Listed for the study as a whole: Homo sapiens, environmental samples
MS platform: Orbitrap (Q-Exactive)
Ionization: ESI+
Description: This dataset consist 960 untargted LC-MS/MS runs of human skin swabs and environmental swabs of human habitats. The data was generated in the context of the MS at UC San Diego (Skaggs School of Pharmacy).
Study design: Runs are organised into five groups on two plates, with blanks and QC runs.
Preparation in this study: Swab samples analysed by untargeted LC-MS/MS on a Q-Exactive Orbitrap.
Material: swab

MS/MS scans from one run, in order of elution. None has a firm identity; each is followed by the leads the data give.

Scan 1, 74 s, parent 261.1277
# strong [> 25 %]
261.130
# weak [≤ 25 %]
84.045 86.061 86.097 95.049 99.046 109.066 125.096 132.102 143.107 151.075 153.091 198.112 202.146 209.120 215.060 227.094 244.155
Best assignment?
Low-mass fragments fit 153.091 C9H13O2+, 143.107 C8H15O2+, 132.102 C6H14NO2+, 95.049 C6H7O+, 86.097 C5H12N+, 84.045 C4H6NO+. Often a marker: 86.097 (leucine or isoleucine immonium), 84.045 (glutamate or glutamine fragment); isomers are possible.

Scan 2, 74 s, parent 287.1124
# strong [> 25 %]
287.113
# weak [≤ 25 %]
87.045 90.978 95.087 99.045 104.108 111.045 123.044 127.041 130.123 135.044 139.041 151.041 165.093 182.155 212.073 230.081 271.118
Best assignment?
Ion formula probably C13H19O7+.

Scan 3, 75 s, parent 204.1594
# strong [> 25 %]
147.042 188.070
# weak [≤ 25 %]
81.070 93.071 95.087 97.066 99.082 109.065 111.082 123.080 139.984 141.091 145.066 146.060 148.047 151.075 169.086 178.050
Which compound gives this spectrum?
Ion formula probably C10H22NO3+. This scan alone may not settle the call. Some main peaks are unassigned, so the spectrum may be mixed.
